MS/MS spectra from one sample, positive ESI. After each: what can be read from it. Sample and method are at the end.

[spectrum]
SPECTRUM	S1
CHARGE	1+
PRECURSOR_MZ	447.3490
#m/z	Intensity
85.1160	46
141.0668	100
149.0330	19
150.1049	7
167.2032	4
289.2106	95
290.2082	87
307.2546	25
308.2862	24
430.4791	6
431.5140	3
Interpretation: Ion formula probably C28H47O4+. A better scan would help confirm this. Much of the strong signal is not assigned to this ion. Elutes at 962 s.

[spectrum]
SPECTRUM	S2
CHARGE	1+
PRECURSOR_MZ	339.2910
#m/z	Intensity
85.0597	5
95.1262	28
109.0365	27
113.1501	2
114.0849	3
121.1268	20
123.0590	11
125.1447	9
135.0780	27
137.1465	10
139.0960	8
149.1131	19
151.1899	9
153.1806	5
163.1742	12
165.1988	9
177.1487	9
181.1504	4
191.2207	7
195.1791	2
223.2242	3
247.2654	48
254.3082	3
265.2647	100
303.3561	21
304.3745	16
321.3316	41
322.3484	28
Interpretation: Ion formula probably C21H39O3+. A better scan would help confirm this. Much of the strong signal is not assigned to this ion. Elutes at 962 s.

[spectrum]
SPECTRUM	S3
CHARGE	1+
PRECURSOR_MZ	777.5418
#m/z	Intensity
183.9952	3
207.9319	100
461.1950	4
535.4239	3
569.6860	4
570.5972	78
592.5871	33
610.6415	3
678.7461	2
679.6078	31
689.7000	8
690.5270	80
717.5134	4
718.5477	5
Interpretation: Ion formula probably C40H78N2O10P+. Elutes at 964 s.

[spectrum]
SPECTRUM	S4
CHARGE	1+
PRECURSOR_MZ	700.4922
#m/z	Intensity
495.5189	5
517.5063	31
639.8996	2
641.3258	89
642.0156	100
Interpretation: Ion formula probably C36H72NNaO8P+. A better scan would help confirm this. Much of the strong signal is not assigned to this ion. Elutes at 967 s.

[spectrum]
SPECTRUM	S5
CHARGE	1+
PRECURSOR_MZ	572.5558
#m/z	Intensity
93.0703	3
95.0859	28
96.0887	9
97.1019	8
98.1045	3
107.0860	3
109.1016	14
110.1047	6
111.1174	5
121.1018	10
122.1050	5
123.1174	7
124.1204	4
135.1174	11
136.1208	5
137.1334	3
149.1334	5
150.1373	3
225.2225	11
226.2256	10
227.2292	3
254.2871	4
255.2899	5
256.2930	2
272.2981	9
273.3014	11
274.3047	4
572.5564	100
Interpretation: Small ions: 149.1334 C11H17+, 137.1334 C10H17+, 135.1174 C10H15+, 123.1174 C9H15+, 121.1018 C9H13+, 111.1174 C8H15+, 109.1016 C8H13+, 107.0860 C8H11+, 97.1019 C7H13+, 95.0859 C7H11+, 93.0703 C7H9+. Formula: undetermined. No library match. Elutes at 975 s.

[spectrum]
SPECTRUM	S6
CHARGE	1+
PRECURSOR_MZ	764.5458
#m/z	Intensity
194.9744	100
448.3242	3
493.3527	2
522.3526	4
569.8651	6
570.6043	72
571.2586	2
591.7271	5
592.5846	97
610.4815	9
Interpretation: Ion formula probably C40H79NO10P+. A better scan would help confirm this. Much of the strong signal is not assigned to this ion. Elutes at 979 s.

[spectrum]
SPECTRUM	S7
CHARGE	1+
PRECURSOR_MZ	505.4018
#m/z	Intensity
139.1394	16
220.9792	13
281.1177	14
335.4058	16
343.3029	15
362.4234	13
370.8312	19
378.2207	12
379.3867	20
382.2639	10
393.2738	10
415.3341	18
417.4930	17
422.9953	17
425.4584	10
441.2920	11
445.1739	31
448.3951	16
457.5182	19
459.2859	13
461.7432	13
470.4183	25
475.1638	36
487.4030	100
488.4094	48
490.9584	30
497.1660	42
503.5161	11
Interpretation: Ion formula probably C30H53N2O4+. A better scan would help confirm this. Much of the strong signal is not assigned to this ion. Elutes at 980 s.

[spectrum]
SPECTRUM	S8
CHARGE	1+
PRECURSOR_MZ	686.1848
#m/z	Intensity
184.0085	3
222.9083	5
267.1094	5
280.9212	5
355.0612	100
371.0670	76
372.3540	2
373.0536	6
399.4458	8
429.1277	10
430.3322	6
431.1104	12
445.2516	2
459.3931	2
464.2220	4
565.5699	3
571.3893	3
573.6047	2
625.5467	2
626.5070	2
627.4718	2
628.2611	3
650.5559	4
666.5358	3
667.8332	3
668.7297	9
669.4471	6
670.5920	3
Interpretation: Reads as siloxane background ion. A better scan would help confirm this. Estimated probability 0.93. Elutes at 983 s.

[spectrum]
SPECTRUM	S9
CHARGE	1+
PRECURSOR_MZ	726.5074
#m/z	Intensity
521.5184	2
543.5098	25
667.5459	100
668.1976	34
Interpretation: Ion formula probably C38H74NNaO8P+. A better scan would help confirm this. Much of the strong signal is not assigned to this ion. Elutes at 985 s.

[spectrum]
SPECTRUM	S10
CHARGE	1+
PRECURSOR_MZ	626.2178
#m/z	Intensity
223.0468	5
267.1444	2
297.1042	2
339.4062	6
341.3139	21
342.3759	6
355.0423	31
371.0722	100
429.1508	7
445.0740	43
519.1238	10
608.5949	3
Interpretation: Reads as siloxane background ion. A better scan would help confirm this. Estimated probability 0.93. Elutes at 992 s.

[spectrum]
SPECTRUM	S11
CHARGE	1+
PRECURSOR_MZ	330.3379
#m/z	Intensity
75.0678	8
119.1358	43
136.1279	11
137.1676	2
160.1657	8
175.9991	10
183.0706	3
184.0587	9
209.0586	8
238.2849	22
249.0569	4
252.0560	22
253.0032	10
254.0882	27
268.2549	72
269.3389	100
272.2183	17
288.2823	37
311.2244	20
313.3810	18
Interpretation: Ion formula probably C20H44NO2+. Much of the strong signal is not assigned to this ion. Elutes at 994 s.

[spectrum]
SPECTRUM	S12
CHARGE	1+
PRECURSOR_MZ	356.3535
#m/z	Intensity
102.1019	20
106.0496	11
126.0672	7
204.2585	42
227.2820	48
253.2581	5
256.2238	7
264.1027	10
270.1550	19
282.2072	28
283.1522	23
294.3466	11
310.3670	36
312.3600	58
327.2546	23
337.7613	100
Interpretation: Ion formula probably C22H46NO2+. Much of the strong signal is not assigned to this ion. Elutes at 997 s.

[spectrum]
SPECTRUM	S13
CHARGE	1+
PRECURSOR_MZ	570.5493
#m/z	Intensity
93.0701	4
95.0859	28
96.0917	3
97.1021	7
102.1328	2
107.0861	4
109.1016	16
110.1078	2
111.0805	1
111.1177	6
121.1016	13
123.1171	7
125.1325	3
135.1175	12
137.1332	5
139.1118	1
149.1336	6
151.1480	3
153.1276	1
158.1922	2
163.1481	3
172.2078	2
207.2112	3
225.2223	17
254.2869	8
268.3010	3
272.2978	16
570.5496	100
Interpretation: Ion formula probably C35H72NO4+. A better scan would help confirm this. Estimated probability 0.74. Elutes at 997 s.
Assigned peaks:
93.0701 C7H9+
95.0859 C7H11+
97.1021 C7H13+
107.0861 C8H11+
109.1016 C8H13+
111.0805 C7H11O+
111.1177 C8H15+
121.1016 C9H13+
123.1171 C9H15+
125.1325 C9H17+
135.1175 C10H15+
137.1332 C10H17+
139.1118 C9H15O+
149.1336 C11H17+
151.1480 C11H19+
153.1276 C10H17O+
163.1481 C12H19+
207.2112 C15H27+
225.2223 C15H29O+
268.3010 C18H38N+
570.5496 C35H72NO4+ precursor

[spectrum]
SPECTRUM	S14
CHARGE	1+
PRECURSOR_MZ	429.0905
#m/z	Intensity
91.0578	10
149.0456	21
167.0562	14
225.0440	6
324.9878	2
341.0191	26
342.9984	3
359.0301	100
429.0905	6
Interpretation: Reads as siloxane background ion. Estimated probability 0.95. Elutes at 1000 s.

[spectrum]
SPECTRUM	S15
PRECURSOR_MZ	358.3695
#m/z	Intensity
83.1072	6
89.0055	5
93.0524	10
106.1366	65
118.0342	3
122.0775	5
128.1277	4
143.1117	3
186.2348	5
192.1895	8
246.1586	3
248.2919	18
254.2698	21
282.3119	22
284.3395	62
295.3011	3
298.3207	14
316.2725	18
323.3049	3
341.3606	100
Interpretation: Ion formula probably C22H48NO2+. Much of the strong signal is not assigned to this ion. Elutes at 1002 s.

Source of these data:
Species: Homo sapiens
MS platform: LTQ Orbitrap Velos
Material: cells
Time: 48 h
Strain: HEK293T
Treatment: viral protein NSP12 plasmid
Data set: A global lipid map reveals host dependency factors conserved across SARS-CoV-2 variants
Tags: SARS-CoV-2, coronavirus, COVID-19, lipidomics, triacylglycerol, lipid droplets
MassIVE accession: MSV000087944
